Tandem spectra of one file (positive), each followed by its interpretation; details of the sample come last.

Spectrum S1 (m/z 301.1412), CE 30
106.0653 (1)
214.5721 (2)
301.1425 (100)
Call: Ion formula C16H22NaO4+; adduct and structure open. This ion alone may not settle the call. Eluted at 3.7 min.

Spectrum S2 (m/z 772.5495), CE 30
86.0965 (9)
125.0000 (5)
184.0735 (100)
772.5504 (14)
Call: Likely the lipid PC 34:3;O (C42H78NO9P, [M+H]+). Confidence 0.87. Eluted at 3.7 min.
Annotated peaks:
  m/z 86.0965 C5H12N+
  m/z 125.0000 C2H6O4P+
  m/z 184.0735 C5H15NO4P+
  m/z 772.5504 precursor

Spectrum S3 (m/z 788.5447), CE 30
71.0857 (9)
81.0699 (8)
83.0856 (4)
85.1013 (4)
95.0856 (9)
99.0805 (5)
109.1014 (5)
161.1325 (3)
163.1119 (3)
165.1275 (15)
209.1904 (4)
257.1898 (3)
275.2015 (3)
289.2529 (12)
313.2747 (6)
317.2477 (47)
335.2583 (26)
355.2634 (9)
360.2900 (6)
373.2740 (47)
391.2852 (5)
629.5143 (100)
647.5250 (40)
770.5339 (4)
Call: Tentative composition C42H79NO10P+. Class: Glycerophospholipids. Confidence 0.82. Eluted at 3.7 min.
Annotated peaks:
  m/z 71.0857 C5H11+
  m/z 81.0699 C6H9+
  m/z 83.0856 C6H11+
  m/z 85.1013 C6H13+
  m/z 95.0856 C7H11+
  m/z 99.0805 C6H11O+
  m/z 109.1014 C8H13+
  m/z 165.1275 C11H17O+
  m/z 289.2529 C20H33O+
  m/z 313.2747 C19H37O3+
  m/z 317.2477 C21H33O2+
  m/z 335.2583 C21H35O3+
  m/z 355.2634 C24H35O2+
  m/z 360.2900 C23H38NO2+
  m/z 373.2740 C24H37O3+
  m/z 391.2852 C24H39O4+
  m/z 629.5143 C40H69O5+
  m/z 647.5250 C40H71O6+
  m/z 770.5339 C42H77NO9P+ loss of H2O

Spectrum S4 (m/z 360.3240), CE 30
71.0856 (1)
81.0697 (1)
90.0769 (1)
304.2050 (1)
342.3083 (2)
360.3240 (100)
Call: Ion formula C22H43NNaO+; adduct and structure open. This ion alone may not settle the call. Eluted at 3.7 min.

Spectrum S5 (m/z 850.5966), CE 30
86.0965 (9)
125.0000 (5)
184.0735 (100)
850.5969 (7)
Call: Ion C48H85NO9P+, likely [M+H]+ of C48H84NO9P; structure open. Class: Glycerophospholipids. Confidence 0.89. Eluted at 3.7 min.
Annotated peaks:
  m/z 86.0965 C5H12N+
  m/z 125.0000 C2H6O4P+
  m/z 184.0735 C5H15NO4P+
  m/z 850.5969 precursor

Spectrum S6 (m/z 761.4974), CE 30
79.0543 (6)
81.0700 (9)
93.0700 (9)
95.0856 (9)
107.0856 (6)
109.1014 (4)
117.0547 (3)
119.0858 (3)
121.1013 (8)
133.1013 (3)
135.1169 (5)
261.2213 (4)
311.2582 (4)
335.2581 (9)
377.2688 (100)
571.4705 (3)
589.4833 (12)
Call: Tentative composition C40H74O11P+. Eluted at 3.7 min.
Annotated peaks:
  m/z 79.0543 C6H7+
  m/z 81.0700 C6H9+
  m/z 93.0700 C7H9+
  m/z 95.0856 C7H11+
  m/z 107.0856 C8H11+
  m/z 109.1014 C8H13+
  m/z 135.1169 C10H15+
  m/z 261.2213 C18H29O+
  m/z 311.2582 C19H35O3+
  m/z 335.2581 C21H35O3+
  m/z 377.2688 C23H37O4+
  m/z 589.4833 C37H65O5+

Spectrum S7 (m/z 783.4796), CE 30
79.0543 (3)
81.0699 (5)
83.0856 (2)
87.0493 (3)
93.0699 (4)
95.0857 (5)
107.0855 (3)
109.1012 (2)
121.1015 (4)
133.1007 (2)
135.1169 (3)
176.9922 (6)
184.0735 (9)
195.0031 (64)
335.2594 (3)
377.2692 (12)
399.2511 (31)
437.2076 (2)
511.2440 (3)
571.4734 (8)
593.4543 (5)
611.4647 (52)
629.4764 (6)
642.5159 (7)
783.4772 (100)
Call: Tentative composition C40H73NaO11P+. Eluted at 3.7 min.
Annotated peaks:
  m/z 79.0543 C6H7+
  m/z 81.0699 C6H9+
  m/z 93.0699 C7H9+
  m/z 95.0857 C7H11+
  m/z 107.0855 C8H11+
  m/z 135.1169 C10H15+
  m/z 176.9922 C3H7NaO5P+
  m/z 184.0735 C9H12O4+•
  m/z 195.0031 C3H9NaO6P+
  m/z 377.2692 C23H37O4+
  m/z 511.2440 C24H41NaO8P+
  m/z 571.4734 C37H63O4+
  m/z 783.4772 precursor

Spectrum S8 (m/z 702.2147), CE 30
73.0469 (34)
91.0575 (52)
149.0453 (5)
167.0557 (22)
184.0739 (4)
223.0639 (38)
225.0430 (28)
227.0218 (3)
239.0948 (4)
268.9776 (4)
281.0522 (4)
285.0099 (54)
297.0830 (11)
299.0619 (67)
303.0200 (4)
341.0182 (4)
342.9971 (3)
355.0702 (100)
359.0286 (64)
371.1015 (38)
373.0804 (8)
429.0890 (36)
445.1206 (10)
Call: Reads as siloxane background ion. Confidence 0.95. Eluted at 3.7 min.

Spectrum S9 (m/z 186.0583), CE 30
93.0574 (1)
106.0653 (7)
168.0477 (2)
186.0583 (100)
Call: Tentative composition C8H12NO2S+. The call may need more than this one scan. Confidence 0.82. Eluted at 3.7 min.
Annotated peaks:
  m/z 93.0574 C6H7N+•
  m/z 106.0653 C7H8N+ loss of CH4O2S
  m/z 168.0477 C8H10NOS+ loss of H2O
  m/z 186.0583 precursor

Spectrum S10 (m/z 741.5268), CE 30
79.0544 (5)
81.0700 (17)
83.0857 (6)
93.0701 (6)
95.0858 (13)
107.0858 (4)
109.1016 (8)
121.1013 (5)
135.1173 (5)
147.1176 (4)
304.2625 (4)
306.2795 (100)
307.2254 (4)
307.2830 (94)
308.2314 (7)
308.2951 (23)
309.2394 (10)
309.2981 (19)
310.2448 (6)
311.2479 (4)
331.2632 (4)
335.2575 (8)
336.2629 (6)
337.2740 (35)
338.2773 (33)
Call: Tentatively LNAPE 18:2/N-18:2, CCCCCC=CCC=CCCCCCCCC(=O)NCCOP(=O)(O)OCC(O)COC(=O)CCCCCCCC=CCC=CCCCCC or a related isomer (C41H74NO8P, [M+H]+). Class: Glycerophospholipids. The selected precursor is its M+1 isotope peak. Confidence 0.53. Eluted at 3.8 min.

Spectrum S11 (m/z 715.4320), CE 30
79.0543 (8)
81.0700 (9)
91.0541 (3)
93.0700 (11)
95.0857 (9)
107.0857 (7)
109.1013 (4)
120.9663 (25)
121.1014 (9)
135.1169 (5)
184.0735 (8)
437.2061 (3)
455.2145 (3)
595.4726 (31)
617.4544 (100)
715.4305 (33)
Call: Likely the lipid PA 36:6 (C39H65O8P, [M+Na]+). Confidence 0.86. Eluted at 3.8 min.
Annotated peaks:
  m/z 79.0543 C6H7+
  m/z 81.0700 C6H9+
  m/z 93.0700 C7H9+
  m/z 95.0857 C7H11+
  m/z 107.0857 C8H11+
  m/z 135.1169 C10H15+
  m/z 617.4544 C39H62NaO4+ loss of H3PO4
  m/z 715.4305 precursor

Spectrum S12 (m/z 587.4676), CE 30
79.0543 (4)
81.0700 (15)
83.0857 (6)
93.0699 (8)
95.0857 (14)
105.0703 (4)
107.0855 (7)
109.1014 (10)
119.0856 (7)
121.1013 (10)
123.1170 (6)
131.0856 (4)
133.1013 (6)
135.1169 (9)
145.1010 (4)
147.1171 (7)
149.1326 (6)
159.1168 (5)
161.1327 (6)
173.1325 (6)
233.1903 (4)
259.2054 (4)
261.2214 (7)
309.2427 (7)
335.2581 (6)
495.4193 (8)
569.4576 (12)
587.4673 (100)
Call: Tentative composition C37H63O5+. Class: Glycerolipids. Confidence 0.88. Eluted at 3.8 min.
Annotated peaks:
  m/z 79.0543 C6H7+
  m/z 81.0700 C6H9+
  m/z 83.0857 C6H11+
  m/z 93.0699 C7H9+
  m/z 95.0857 C7H11+
  m/z 105.0703 C8H9+
  m/z 107.0855 C8H11+
  m/z 109.1014 C8H13+
  m/z 119.0856 C9H11+
  m/z 123.1170 C9H15+
  m/z 131.0856 C10H11+
  m/z 133.1013 C10H13+
  m/z 135.1169 C10H15+
  m/z 145.1010 C11H13+
  m/z 147.1171 C11H15+
  m/z 149.1326 C11H17+
  m/z 159.1168 C12H15+
  m/z 161.1327 C12H17+
  m/z 173.1325 C13H17+
  m/z 233.1903 C16H25O+
  m/z 259.2054 C18H27O+
  m/z 261.2214 C18H29O+
  m/z 309.2427 C19H33O3+
  m/z 335.2581 C21H35O3+
  m/z 495.4193 C34H55O2+ loss of C3H8O3
  m/z 569.4576 C37H61O4+ loss of H2O
  m/z 587.4673 precursor

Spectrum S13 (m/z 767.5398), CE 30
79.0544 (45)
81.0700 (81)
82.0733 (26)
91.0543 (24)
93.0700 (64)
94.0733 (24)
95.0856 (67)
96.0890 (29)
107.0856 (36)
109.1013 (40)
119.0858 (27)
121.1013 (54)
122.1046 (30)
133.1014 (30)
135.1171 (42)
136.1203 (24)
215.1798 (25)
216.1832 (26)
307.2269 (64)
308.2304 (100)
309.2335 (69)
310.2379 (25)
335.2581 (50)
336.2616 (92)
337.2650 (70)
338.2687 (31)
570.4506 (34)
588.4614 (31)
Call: By mass alone: 135.1171 C10H15+, 133.1014 C10H13+, 119.0858 C9H11+, 109.1013 C8H13+, 107.0856 C8H11+, 95.0856 C7H11+, 93.0700 C7H9+, 91.0543 C7H7+, 81.0700 C6H9+, 79.0544 C6H7+. No confident formula. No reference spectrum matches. Eluted at 3.9 min.

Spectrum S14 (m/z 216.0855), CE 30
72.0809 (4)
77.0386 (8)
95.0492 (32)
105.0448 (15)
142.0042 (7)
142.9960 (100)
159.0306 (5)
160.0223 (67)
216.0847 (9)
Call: Mass differences fit C4H8 to 160.0223. By mass alone: 105.0448 C6H5N2+, 95.0492 C6H7O+, 77.0386 C6H5+. No confident formula. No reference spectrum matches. Eluted at 3.9 min.

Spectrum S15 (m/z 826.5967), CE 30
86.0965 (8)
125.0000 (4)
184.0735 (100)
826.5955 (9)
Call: Likely the lipid PC 38:4;O (C46H84NO9P, [M+H]+). Confidence 0.79. Eluted at 4.0 min.
Annotated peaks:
  m/z 86.0965 C5H12N+
  m/z 184.0735 C5H15NO4P+
  m/z 826.5955 precursor

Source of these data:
Source: Arabidopsis thaliana
Instrument: Thermo Q Exactive HF hybrid Orbitrap
Material: plant tissue
Method: lipidomics, CSH C18, positive mode
Study: Arabidopsis Nit1 knockout metabolomics
